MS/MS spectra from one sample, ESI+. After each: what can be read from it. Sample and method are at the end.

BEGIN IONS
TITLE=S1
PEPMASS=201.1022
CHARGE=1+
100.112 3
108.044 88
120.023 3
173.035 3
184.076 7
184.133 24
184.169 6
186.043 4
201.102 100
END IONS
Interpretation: [M+H]+ of C12H12N2O; best candidate, uncertain: 4,4`-Oxydianiline, Nc1ccc(Oc2ccc(N)cc2)cc1. The call may need more than this one scan. Estimated probability 0.64. tR 1138 s.
Candidates for C12H12N2O [M+H]+, with the chance of each: 4,4`-Oxydianiline, Nc1ccc(Oc2ccc(N)cc2)cc1 64% | something else 36%
Assigned peaks: m/z 201.102 C12H13N2O+ (precursor) | m/z 184.076 C12H10NO+ (NH3 lost) | m/z 108.044 C6H6NO+ (C6H7N lost)

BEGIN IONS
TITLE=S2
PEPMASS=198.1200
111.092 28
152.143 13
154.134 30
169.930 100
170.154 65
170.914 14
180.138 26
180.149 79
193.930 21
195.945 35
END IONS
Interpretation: Small ions: 152.143 C10H18N+. tR 1083 s.

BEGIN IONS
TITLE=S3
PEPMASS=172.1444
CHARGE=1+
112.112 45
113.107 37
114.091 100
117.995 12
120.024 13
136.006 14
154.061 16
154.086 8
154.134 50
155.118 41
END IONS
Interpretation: Ion C8H18N3O+, likely [M+H]+ of C8H17N3O; structure open. Estimated probability 0.85. tR 952 s.
Candidates for C8H17N3O [M+H]+, with the chance of each: CC(=N)NCCCCNC(C)=O (in silico) 12% | 2-(6-oxoheptyl)guanidine, CC(=O)CCCCCN=C(N)N 3% | something else 85%
Assigned peaks: m/z 155.118 C8H15N2O+ (NH3 lost) | m/z 154.134 C8H16N3+ (H2O lost) | m/z 114.091 C6H12NO+ (C2H6N2 lost) | m/z 113.107 C6H13N2+ (C2H5NO lost) | m/z 112.112 C7H14N+ (CH4N2O lost)

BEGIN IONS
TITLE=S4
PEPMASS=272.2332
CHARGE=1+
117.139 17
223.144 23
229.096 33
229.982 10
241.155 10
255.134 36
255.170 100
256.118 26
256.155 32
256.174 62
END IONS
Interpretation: Small ions: 117.139 C6H17N2+. tR 1097 s.

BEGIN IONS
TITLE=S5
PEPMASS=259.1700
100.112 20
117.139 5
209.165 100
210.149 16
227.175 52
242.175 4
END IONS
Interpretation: Small ions: 117.139 C6H17N2+, 100.112 C6H14N+. tR 1073 s.

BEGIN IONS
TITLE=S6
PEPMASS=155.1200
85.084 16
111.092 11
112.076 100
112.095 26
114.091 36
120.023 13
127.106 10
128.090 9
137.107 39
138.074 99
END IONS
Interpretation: No annotation. tR 822 s.

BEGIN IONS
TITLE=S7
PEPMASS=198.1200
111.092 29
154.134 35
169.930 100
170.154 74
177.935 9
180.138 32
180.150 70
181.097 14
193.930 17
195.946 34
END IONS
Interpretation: Unknown. tR 1149 s.

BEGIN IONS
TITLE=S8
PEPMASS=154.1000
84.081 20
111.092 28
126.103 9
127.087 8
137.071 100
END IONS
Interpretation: Unassigned. tR 1103 s.

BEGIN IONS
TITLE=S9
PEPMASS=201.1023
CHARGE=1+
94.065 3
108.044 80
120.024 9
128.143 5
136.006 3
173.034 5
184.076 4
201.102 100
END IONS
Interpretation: Likely 4,4`-Oxydianiline, Nc1ccc(Oc2ccc(N)cc2)cc1 or a close isomer (C12H12N2O, [M+H]+). Class: Benzene and substituted derivatives. Estimated probability 0.85. tR 861 s.
Candidates for C12H12N2O [M+H]+, with the chance of each: 4,4`-Oxydianiline, Nc1ccc(Oc2ccc(N)cc2)cc1 45% | something else 55%
Assigned peaks: m/z 201.102 C12H13N2O+ (precursor) | m/z 184.076 C12H10NO+ (NH3 lost) | m/z 108.044 C6H6NO+ (C6H7N lost)

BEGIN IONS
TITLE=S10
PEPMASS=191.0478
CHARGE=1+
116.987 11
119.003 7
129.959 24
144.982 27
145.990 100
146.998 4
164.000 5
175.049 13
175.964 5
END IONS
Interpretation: Likely metal adduct ion. Estimated probability 0.59. tR 953 s.

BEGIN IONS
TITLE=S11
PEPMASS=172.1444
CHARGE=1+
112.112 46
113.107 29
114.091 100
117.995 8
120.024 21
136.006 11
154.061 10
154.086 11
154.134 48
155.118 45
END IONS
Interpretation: The ion is C8H18N3O+. A better scan would help confirm this. Estimated probability 0.92. tR 849 s.
Assigned peaks: m/z 155.118 C8H15N2O+ (NH3 lost) | m/z 154.134 C8H16N3+ (H2O lost) | m/z 114.091 C6H12NO+ (C2H6N2 lost) | m/z 113.107 C6H13N2+ (C2H5NO lost) | m/z 112.112 C7H14N+ (CH4N2O lost)

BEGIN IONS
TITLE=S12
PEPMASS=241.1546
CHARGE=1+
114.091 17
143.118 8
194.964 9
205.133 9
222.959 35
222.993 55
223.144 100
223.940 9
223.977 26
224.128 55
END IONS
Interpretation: Ion C12H21N2O3+, likely [M+H]+ of C12H20N2O3; structure open. Estimated probability 0.86. tR 1071 s.
Assigned peaks: m/z 224.128 C12H18NO3+ (NH3 lost) | m/z 223.144 C12H19N2O2+ (H2O lost) | m/z 205.133 C12H17N2O+ (2 H2O lost) | m/z 143.118 C7H15N2O+ (C5H6O2 lost) | m/z 114.091 C6H12NO+

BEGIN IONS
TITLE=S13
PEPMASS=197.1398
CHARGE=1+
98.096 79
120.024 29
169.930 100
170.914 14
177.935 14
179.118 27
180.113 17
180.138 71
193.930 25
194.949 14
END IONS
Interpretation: Mass differences fit NH3 to 180.113. Small ions: 98.096 C6H12N+. tR 741 s.

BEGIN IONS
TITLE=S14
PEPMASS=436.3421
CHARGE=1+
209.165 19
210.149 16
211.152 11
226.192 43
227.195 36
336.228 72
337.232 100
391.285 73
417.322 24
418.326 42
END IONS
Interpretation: Best ion formula, uncertain: C26H46NO4+. A better scan would help confirm this. Estimated probability 0.68. tR 1109 s.
Candidates for C26H42O4 [M+NH4]+, with the chance of each: Maxacalcitol, C=C1C(=CC=C2CCCC3(C)C2CCC3C(C)OCCC(C)(C)O)CC(O)CC1O 19% | something else 81%
Assigned peaks: m/z 417.322 C26H43NO3+• | m/z 391.285 C24H39O4+ (C2H7N lost) | m/z 336.228 C20H32O4+• | m/z 210.149 C12H20NO2+

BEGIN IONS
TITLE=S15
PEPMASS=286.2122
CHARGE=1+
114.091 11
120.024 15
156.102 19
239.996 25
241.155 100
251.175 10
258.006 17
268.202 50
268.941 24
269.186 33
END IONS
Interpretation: Ion C14H28N3O3+, likely [M+H]+ of C14H27N3O3; structure open. Estimated probability 0.85. tR 754 s.
Assigned peaks: m/z 269.186 C14H25N2O3+ (NH3 lost) | m/z 268.202 C14H26N3O2+ (H2O lost) | m/z 251.175 C14H23N2O2+ (H2O + NH3 lost) | m/z 241.155 C12H21N2O3+ (C2H7N lost) | m/z 156.102 C8H14NO2+ | m/z 114.091 C6H12NO+

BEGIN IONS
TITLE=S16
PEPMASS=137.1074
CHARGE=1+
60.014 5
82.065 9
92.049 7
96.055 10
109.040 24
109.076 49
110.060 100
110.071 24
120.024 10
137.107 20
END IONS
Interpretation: Best ion formula, uncertain: C8H13N2+. The call may need more than this one scan. Much of the strong signal is not assigned to this ion. tR 786 s.

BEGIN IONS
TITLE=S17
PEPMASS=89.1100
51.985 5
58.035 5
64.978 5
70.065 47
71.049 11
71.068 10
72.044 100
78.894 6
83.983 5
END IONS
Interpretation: No annotation. tR 723 s.

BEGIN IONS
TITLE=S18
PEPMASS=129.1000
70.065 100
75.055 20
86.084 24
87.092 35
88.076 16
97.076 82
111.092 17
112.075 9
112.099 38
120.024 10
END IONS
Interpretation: Small ions: 87.092 C4H11N2+. tR 745 s.

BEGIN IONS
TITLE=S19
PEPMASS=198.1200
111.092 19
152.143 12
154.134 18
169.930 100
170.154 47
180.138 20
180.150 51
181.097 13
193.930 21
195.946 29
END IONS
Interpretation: Small ions: 152.143 C10H18N+. tR 840 s.

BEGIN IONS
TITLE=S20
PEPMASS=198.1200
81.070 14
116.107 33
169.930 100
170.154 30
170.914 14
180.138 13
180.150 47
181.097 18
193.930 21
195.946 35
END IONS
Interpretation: Not annotated. tR 771 s.

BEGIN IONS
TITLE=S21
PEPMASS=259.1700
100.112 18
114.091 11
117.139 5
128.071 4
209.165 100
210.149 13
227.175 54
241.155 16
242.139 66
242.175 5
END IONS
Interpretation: Small ions: 117.139 C6H17N2+, 100.112 C6H14N+. tR 1140 s.

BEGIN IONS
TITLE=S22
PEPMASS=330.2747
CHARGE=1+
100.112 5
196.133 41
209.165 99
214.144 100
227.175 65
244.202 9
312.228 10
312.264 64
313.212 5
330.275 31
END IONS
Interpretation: Candidate ion formulas, none certain: C17H36N3O3+ (score 0.88, explains 58%). The first would be C17H35N3O3 as [M+H]+. Under C17H36N3O3+: assigned ions: 312.264 C17H34N3O2+, 244.202 C12H26N3O2+, 227.175 C12H23N2O2+, 214.144 C11H20NO3+, 100.112 C6H14N+. Mass differences fit H2O to 312.264. tR 884 s.

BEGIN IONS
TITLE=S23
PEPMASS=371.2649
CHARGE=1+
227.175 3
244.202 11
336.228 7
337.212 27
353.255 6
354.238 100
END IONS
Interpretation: [M+H]+ of C18H34N4O4; a weak lead is N'-[6-[(6-amino-6-oxohexanoyl)amino]hexyl]hexanediamide, NC(=O)CCCCC(=O)NCCCCCCNC(=O)CCCCC(N)=O or something close to it. Estimated probability 0.50. tR 929 s.
Candidates for C18H34N4O4 [M+H]+, with the chance of each: N'-[6-[(6-amino-6-oxohexanoyl)amino]hexyl]hexanediamide, NC(=O)CCCCC(=O)NCCCCCCNC(=O)CCCCC(N)=O 23% | something else 77%
Assigned peaks: m/z 354.238 C18H32N3O4+ (NH3 lost) | m/z 353.255 C18H33N4O3+ (H2O lost) | m/z 336.228 C18H30N3O3+ (H2O + NH3 lost) | m/z 244.202 C12H26N3O2+

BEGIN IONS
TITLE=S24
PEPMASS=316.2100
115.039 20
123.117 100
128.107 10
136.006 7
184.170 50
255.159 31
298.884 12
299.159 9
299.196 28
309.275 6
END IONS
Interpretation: [M+H]+ of C16H29NO5; best candidate, uncertain: COC(=O)CCC(=O)OCCN1C(C)(C)CC(O)CC1(C)C. A better scan would help confirm this. Estimated probability 0.60. tR 870 s.
Candidates for C16H29NO5 [M+H]+, with the chance of each: COC(=O)CCC(=O)OCCN1C(C)(C)CC(O)CC1(C)C 60% | something else 40%
Assigned peaks: m/z 255.159 C14H23O4+ (C2H7NO lost) | m/z 184.170 C11H22NO+ | m/z 128.107 C7H14NO+ | m/z 123.117 C9H15+ | m/z 115.039 C5H7O3+

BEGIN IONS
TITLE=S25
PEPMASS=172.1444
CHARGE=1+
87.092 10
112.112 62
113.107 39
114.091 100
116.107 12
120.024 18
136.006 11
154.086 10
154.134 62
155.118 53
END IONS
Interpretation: Ion C8H18N3O+, likely [M+H]+ of C8H17N3O; structure open. Estimated probability 0.85. tR 918 s.
Candidates for C8H17N3O [M+H]+, with the chance of each: CC(=N)NCCCCNC(C)=O (in silico) 12% | 2-(6-oxoheptyl)guanidine, CC(=O)CCCCCN=C(N)N 3% | something else 85%
Assigned peaks: m/z 155.118 C8H15N2O+ (NH3 lost) | m/z 154.134 C8H16N3+ (H2O lost) | m/z 116.107 C6H14NO+ (C2H4N2 lost) | m/z 114.091 C6H12NO+ (C2H6N2 lost) | m/z 113.107 C6H13N2+ (C2H5NO lost) | m/z 112.112 C7H14N+ (CH4N2O lost) | m/z 87.092 C4H11N2+ (C4H7NO lost)

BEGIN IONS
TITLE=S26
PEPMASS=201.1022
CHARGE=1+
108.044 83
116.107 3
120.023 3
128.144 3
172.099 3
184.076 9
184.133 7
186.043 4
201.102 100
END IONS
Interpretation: [M+H]+ of C12H12N2O; best candidate, uncertain: 4,4`-Oxydianiline, Nc1ccc(Oc2ccc(N)cc2)cc1. Class: Benzene and substituted derivatives. A better scan would help confirm this. Estimated probability 0.53. tR 1063 s.
Candidates for C12H12N2O [M+H]+, with the chance of each: 4,4`-Oxydianiline, Nc1ccc(Oc2ccc(N)cc2)cc1 53% | something else 47%
Assigned peaks: m/z 201.102 C12H13N2O+ (precursor) | m/z 184.076 C12H10NO+ (NH3 lost) | m/z 108.044 C6H6NO+ (C6H7N lost)

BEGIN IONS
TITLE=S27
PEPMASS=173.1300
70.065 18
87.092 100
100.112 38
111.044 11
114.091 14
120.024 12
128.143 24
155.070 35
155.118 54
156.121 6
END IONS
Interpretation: Small ions: 100.112 C6H14N+, 87.092 C4H11N2+, 70.065 C4H8N+. tR 830 s.

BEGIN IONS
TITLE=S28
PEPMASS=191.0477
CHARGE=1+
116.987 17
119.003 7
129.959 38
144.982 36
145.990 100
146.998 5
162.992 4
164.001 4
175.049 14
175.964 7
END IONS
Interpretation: Likely metal adduct ion. Estimated probability 0.59. tR 1129 s.

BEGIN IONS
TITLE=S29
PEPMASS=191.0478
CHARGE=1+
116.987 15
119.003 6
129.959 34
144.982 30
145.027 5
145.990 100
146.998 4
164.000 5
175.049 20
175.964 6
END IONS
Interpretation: Likely metal adduct ion. Estimated probability 0.59. tR 845 s.

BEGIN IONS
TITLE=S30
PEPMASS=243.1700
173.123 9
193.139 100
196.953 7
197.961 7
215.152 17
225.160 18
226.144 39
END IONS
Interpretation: Ion C12H23N2O3+, likely [M+H]+ of C12H22N2O3; structure open. Much of the strong signal is not assigned to this ion. tR 817 s.

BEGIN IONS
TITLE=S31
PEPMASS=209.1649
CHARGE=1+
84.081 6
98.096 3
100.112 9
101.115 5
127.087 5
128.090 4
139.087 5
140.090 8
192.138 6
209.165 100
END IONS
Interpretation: Ion C12H21N2O+, likely [M+H]+ of C12H20N2O; structure open. tR 802 s.

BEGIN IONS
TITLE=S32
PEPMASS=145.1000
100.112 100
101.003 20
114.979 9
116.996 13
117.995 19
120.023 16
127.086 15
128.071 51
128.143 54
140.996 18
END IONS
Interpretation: No annotation. tR 1053 s.

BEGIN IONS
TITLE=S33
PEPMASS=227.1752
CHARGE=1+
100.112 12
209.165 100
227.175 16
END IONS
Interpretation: Ion C12H23N2O2+, likely [M+H]+ of C12H22N2O2; structure open. Estimated probability 0.80. tR 782 s.
Candidates for C12H22N2O2 [M+H]+, with the chance of each: 1,8-diazacyclotetradecane-2,7-dione, O=C1CCCCC(=O)NCCCCCCN1 23% | something else 77%
Assigned peaks: m/z 227.175 C12H23N2O2+ (precursor) | m/z 209.165 C12H21N2O+ (H2O lost) | m/z 100.112 C6H14N+

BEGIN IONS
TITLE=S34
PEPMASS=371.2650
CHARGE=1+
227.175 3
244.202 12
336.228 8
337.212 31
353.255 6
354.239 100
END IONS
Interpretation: [M+H]+ of C18H34N4O4; a weak lead is N'-[6-[(6-amino-6-oxohexanoyl)amino]hexyl]hexanediamide, NC(=O)CCCCC(=O)NCCCCCCNC(=O)CCCCC(N)=O or something close to it. Estimated probability 0.50. tR 998 s.
Candidates for C18H34N4O4 [M+H]+, with the chance of each: N'-[6-[(6-amino-6-oxohexanoyl)amino]hexyl]hexanediamide, NC(=O)CCCCC(=O)NCCCCCCNC(=O)CCCCC(N)=O 23% | something else 77%
Assigned peaks: m/z 354.239 C18H32N3O4+ (NH3 lost) | m/z 353.255 C18H33N4O3+ (H2O lost) | m/z 336.228 C18H30N3O3+ (H2O + NH3 lost) | m/z 244.202 C12H26N3O2+

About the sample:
Source given for the study: environmental samples
Instrument: LTQ Orbitrap Velos Pro
Run details: health: hydraulic fracturing impacted; treatment: DBNPA biocide; time: day 7; setting: Laurel stream; microcosm type: abiotic; material: stream water
Title: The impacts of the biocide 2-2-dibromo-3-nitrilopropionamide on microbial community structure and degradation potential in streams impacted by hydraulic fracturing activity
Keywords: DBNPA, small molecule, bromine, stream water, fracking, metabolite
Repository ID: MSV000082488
